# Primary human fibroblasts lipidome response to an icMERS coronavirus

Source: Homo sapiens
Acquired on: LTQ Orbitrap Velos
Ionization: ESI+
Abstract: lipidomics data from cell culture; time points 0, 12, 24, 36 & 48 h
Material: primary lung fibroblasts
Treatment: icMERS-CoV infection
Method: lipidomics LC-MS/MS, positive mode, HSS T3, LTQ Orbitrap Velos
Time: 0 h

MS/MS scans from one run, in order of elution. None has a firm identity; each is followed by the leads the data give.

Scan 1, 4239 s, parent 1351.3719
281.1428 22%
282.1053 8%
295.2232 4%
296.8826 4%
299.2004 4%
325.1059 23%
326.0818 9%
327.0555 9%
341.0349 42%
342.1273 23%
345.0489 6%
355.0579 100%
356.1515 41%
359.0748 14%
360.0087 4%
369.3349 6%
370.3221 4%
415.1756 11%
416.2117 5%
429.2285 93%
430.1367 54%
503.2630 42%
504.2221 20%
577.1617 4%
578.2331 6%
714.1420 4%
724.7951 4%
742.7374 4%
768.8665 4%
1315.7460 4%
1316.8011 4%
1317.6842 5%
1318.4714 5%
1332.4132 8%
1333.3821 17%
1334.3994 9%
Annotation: Likely siloxane background ion. A better scan would help confirm this. (p = 0.93)

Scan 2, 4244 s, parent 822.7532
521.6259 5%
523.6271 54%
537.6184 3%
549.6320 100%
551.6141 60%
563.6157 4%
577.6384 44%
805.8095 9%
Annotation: Ion C51H100NO6+, likely [M+NH4]+ of C51H96O6; structure open. Likely class: Glycerolipids. A better scan would help confirm this. (p = 0.93).
Annotated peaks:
- 549.6320 = C39H81+
- 551.6141 = C38H79O+

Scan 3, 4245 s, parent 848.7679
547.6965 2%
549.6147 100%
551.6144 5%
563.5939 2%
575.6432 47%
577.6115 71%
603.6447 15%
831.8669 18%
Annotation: Composition C53H102NO6+; not identified further. A better scan would help confirm this.

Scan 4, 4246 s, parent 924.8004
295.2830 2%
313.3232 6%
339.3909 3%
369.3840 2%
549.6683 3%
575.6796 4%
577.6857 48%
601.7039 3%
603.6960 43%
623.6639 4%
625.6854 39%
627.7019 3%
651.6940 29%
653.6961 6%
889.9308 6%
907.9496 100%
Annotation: Tentative composition C59H106NO6+. A better scan would help confirm this.

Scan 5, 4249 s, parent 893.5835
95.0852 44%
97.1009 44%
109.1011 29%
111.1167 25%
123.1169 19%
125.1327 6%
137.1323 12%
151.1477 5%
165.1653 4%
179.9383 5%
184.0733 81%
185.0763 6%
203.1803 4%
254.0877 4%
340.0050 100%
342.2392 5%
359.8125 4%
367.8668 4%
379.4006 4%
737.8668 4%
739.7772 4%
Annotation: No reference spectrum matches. No confident formula. Fragments with one fitting formula: 137.1323 C10H17+, 125.1327 C9H17+, 123.1169 C9H15+, 111.1167 C8H15+, 109.1011 C8H13+, 97.1009 C7H13+, 95.0852 C7H11+.

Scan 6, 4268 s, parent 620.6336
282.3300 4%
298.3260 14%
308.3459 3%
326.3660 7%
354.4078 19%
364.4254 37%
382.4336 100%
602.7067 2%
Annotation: Composition C41H82NO2+; not identified further. A better scan would help confirm this. Some main peaks are unassigned, so the spectrum may be mixed.

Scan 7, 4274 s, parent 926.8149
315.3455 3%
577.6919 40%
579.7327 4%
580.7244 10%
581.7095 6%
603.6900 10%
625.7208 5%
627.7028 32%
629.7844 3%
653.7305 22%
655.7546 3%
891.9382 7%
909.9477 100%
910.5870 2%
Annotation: Tentative composition C59H108NO6+. A better scan would help confirm this. Some main peaks are unassigned, so the spectrum may be mixed.

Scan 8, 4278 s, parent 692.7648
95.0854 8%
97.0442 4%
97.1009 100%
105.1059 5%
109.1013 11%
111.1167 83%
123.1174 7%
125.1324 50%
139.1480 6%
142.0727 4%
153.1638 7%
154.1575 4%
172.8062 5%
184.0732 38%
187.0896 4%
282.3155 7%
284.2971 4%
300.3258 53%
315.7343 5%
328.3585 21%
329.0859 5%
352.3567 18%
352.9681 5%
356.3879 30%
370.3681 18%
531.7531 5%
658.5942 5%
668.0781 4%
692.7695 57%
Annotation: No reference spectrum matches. Candidate ion formulas, none certain: C47H98NO+ (score 0.45, explains 67%). Fragments with one fitting formula: 153.1638 C11H21+, 139.1480 C10H19+, 125.1324 C9H17+, 111.1167 C8H15+, 109.1013 C8H13+, 97.1009 C7H13+, 95.0854 C7H11+.

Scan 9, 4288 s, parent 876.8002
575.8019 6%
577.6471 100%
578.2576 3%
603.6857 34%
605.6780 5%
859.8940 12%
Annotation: Composition C55H106NO6+; not identified further. A better scan would help confirm this.

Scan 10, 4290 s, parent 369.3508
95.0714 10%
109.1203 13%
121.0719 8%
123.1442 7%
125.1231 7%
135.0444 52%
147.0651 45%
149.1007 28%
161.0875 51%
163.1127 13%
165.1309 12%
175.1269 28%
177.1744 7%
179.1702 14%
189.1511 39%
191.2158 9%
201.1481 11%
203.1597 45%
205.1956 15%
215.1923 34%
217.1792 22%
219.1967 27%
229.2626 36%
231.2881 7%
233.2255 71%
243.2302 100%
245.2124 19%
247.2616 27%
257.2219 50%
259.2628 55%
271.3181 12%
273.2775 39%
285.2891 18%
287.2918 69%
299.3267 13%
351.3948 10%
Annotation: Composition C27H45+; not identified further. A better scan would help confirm this. Some main peaks are unassigned, so the spectrum may be mixed.

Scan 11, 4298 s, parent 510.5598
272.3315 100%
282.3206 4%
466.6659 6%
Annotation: Composition C34H72NO+; not identified further. A better scan would help confirm this. Some main peaks are unassigned, so the spectrum may be mixed.

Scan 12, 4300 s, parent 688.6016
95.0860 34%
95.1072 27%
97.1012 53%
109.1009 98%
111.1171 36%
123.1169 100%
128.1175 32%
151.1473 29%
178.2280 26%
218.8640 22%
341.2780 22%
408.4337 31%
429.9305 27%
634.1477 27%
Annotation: Tentative composition C47H78NO2+. (p = 0.80).
Annotated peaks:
- 95.0860 = C7H11+
- 97.1012 = C7H13+
- 109.1009 = C8H13+
- 111.1171 = C8H15+
- 123.1169 = C9H15+
- 151.1473 = C11H19+

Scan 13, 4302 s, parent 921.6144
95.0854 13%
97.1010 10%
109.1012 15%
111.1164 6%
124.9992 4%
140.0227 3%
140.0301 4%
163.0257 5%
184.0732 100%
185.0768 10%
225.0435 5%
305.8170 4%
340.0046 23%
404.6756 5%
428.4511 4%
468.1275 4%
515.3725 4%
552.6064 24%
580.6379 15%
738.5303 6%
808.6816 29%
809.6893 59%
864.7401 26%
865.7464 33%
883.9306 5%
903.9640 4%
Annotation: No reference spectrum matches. No confident formula. Fragments with one fitting formula: 111.1164 C8H15+, 109.1012 C8H13+, 97.1010 C7H13+, 95.0854 C7H11+.

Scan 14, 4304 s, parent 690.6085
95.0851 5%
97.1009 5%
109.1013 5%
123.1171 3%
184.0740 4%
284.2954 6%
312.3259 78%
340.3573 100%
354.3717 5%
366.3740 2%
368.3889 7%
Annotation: Tentative composition C47H78NO2+. What was isolated is the M+2 isotope of that ion. (p = 0.66)

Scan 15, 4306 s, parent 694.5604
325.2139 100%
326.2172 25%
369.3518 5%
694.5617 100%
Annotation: Tentatively the lipid CE 20:5 (C47H74O2, [M+Na]+). What was isolated is the M+1 isotope of that ion. (p = 0.58)

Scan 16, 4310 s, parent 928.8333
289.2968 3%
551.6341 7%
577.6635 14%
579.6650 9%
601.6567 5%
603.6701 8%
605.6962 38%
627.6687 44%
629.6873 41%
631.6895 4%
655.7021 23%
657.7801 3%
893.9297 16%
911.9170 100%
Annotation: Tentative composition C59H110NO6+.
